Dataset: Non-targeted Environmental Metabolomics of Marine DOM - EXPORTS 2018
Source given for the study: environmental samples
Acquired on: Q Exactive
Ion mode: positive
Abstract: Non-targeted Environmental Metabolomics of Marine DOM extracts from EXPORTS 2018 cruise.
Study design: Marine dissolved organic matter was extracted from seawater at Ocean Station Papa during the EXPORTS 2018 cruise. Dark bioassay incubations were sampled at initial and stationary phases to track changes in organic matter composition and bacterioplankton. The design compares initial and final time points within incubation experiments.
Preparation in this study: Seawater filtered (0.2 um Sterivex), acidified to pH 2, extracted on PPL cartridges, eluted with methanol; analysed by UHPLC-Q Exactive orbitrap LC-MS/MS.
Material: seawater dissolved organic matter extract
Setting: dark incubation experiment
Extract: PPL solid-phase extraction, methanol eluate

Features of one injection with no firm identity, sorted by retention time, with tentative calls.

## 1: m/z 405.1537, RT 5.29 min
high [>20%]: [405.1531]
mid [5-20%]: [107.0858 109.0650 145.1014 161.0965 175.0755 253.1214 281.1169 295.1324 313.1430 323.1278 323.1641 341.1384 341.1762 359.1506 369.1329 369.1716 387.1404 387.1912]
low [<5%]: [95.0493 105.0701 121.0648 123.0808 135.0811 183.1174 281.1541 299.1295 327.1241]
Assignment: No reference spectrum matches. Formula: undetermined. Losses from the precursor: 2 H2O to 369.1329, CH2O2 + H2O to 341.1384. Small ions: 145.1014 C11H13+, 121.0648 C8H9O+, 109.0650 C7H9O+, 107.0858 C8H11+, 105.0701 C8H9+.

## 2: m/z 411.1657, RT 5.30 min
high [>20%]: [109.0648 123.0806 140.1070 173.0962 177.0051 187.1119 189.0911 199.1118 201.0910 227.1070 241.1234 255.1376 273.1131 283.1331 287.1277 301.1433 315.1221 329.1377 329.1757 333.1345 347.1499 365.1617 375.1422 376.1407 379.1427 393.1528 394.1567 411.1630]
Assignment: The ion is C20H27O9+.

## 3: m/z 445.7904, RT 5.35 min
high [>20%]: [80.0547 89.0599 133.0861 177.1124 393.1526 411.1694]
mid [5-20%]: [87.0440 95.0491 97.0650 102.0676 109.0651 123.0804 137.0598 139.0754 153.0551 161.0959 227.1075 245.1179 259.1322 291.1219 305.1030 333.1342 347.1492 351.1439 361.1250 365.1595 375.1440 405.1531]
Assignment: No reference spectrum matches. Formula: undetermined. Small ions: 153.0551 C8H9O3+, 133.0861 C6H13O3+, 109.0651 C7H9O+, 89.0599 C4H9O2+, 87.0440 C4H7O2+.

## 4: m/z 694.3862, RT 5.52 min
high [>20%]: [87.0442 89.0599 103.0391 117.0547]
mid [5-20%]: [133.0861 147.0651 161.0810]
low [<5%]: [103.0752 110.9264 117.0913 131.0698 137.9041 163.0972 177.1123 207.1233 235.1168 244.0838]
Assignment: Main product ions: 117.0547 C5H9O3+, 103.0391 C4H7O3+, 87.0442 C4H7O2+. Tentatively COC(=O)COCCOCCOCCOCCOCCOCCOCCOCCOCCOCCOCCOCCOCC(=O)O (C29H56O17, [M+NH4]+). Likely class: Carboxylic acids and derivatives.
Chance of each structure for C29H56O17 [M+NH4]+: COC(=O)COCCOCCOCCOCCOCCOCCOCCOCCOCCOCCOCCOCCOCC(=O)O 62% | not listed 38%

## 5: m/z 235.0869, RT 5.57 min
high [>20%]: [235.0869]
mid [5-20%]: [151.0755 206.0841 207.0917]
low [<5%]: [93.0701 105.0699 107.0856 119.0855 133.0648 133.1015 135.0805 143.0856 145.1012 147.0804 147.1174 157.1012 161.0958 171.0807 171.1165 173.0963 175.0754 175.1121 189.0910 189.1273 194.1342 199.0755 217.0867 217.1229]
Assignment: Likely formula C15H10N2O ([M+H]+, ion C15H11N2O+).

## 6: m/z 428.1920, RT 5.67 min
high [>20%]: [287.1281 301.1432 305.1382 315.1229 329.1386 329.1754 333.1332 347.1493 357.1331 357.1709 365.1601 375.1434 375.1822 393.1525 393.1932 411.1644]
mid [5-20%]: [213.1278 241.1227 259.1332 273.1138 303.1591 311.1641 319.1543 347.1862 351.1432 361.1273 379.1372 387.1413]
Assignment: Main product ions: 411.1644 C20H27O9+, 375.1434 C20H23O7+, 365.1601 C19H25O7+, 347.1493 C19H23O6+, 333.1332 C18H21O6+, 329.1386 C19H21O5+. Likely formula C20H26O9 ([M+NH4]+, ion C20H30NO9+).

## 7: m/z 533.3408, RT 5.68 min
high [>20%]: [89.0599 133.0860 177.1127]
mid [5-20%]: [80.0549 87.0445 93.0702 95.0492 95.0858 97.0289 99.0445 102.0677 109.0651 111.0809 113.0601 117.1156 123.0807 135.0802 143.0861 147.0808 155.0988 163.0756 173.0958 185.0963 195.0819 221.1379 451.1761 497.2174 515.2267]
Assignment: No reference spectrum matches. Formula: undetermined. Small ions: 133.0860 C6H13O3+, 113.0601 C6H9O2+, 95.0492 C6H7O+, 89.0599 C4H9O2+, 87.0445 C4H7O2+.

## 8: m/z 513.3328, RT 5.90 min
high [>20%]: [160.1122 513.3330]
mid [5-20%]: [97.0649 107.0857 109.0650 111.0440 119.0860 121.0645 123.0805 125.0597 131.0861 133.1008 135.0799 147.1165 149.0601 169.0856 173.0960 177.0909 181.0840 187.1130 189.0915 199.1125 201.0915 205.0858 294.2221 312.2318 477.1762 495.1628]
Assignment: Peaks explained: 173.0960 C12H13O+, 160.1122 C11H14N+, 107.0857 C8H11+. Ion formula probably C30H45N2O5+.

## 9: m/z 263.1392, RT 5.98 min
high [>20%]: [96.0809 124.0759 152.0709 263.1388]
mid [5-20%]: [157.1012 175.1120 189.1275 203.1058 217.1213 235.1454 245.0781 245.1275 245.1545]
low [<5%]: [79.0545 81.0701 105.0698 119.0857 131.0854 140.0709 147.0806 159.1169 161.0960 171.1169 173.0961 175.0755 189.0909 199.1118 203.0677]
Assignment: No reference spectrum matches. Candidate ion formulas, none certain: C14H19N2O3+ (score 0.86, explains 71%). Under C14H19N2O3+: peaks explained: 203.1058 C13H15O2+, 175.1120 C12H15O+, 157.1012 C12H13+, 152.0709 C8H10NO2+, 124.0759 C7H10NO+, 96.0809 C6H10N+. Losses from the precursor: H2O to 245.1275, CO to 235.1454.

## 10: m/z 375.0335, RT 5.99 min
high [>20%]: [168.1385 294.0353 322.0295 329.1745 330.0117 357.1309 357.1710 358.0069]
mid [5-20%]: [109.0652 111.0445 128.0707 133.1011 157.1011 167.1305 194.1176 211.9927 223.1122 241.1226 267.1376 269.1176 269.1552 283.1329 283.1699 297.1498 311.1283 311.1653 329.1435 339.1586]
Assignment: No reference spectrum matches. Formula: undetermined. Losses from the precursor: NH3 to 358.0069, CH3NO to 330.0117. Small ions: 168.1385 C10H18NO+, 157.1011 C12H13+, 128.0707 C6H10NO2+, 111.0445 C6H7O2+, 109.0652 C7H9O+.

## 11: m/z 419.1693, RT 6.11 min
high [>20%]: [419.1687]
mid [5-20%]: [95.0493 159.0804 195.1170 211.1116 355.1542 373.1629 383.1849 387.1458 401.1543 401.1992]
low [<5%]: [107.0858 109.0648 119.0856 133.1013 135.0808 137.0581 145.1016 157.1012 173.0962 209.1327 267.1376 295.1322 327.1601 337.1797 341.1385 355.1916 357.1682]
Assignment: Ion formula probably C22H27O8+. This scan alone may not settle the call.

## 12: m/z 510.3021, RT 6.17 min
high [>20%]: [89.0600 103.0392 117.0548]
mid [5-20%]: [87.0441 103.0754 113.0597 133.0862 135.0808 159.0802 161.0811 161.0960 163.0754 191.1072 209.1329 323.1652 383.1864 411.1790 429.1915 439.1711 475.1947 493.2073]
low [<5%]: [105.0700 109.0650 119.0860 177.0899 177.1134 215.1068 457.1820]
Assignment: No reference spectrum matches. Formula: undetermined. Small ions: 133.0862 C6H13O3+, 117.0548 C5H9O3+, 103.0392 C4H7O3+, 89.0600 C4H9O2+, 87.0441 C4H7O2+.

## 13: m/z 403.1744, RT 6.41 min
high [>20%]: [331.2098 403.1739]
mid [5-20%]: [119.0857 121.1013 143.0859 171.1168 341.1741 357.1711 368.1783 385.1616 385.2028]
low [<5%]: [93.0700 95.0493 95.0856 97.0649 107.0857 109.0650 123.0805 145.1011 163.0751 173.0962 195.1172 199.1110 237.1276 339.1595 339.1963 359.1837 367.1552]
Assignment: Fragments: 385.1616 C20H26NaO6+, 121.1013 C9H13+, 119.0857 C9H11+. Ion formula probably C20H28NaO7+.
Chance of each structure for C20H28O7 [M+Na]+: Chaparrin, CC1=CC(O)C(O)C2(C)C1CC1OC(=O)CC3C(C)C(O)C4(O)OCC13C42 10% | not listed 90%

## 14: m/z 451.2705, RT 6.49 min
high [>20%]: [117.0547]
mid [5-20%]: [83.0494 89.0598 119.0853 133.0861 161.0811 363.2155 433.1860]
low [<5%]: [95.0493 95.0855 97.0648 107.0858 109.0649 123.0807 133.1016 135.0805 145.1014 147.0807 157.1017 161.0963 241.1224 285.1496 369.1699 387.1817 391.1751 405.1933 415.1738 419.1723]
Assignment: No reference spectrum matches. Candidate ion formulas, none certain: C26H35N4O3+ (score 0.33, explains 70%); C25H39O7+ (score 0.09, explains 74%). Small ions: 161.0811 C7H13O4+, 133.0861 C6H13O3+, 117.0547 C5H9O3+, 89.0598 C4H9O2+, 83.0494 C5H7O+.

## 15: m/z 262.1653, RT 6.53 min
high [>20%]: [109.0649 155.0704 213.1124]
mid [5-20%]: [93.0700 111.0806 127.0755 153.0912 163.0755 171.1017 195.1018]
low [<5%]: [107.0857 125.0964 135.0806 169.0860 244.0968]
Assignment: Assigned ions: 213.1124 C11H17O4+, 171.1017 C9H15O3+, 163.0755 C10H11O2+, 153.0912 C9H13O2+, 127.0755 C7H11O2+, 109.0649 C7H9O+. Likely formula C12H20O5 ([M+NH4]+, ion C12H24NO5+). Much of the strong signal is not assigned to this ion.

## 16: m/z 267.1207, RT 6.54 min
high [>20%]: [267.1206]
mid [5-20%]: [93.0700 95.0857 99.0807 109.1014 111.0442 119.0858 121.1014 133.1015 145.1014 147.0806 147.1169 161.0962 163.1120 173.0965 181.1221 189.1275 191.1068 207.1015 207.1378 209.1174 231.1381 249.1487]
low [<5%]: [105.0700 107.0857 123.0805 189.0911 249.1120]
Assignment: Peaks explained: 209.1174 C12H17O3+, 191.1068 C12H15O2+, 145.1014 C11H13+, 111.0442 C6H7O2+. Likely formula C12H20O5 ([M+Na]+, ion C12H20NaO5+).

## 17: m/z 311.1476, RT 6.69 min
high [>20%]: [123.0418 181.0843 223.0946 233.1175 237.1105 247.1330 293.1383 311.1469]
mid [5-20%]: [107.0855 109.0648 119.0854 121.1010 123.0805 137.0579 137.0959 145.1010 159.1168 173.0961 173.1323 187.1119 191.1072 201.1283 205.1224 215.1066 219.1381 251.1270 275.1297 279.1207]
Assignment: Ion formula probably C14H24NaO6+. This scan alone may not settle the call.

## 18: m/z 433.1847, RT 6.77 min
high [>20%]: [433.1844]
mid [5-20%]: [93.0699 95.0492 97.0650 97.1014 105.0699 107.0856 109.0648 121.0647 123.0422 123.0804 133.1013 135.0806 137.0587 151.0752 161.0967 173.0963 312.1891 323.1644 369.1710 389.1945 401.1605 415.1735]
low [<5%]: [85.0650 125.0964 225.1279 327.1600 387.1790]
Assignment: Ion formula probably C23H29O8+. This scan alone may not settle the call.

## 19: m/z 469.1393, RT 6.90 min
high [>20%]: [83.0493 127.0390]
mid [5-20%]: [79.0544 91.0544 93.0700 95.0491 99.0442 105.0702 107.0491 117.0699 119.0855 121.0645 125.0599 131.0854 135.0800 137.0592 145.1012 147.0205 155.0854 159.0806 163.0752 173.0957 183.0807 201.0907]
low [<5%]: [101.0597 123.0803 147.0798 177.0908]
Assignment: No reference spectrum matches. Candidate ion formulas, none certain: C27H21N2O6+ (score 0.41, explains 92%). Small ions: 127.0390 C6H7O3+, 99.0442 C5H7O2+, 93.0700 C7H9+, 83.0493 C5H7O+, 79.0544 C6H7+.
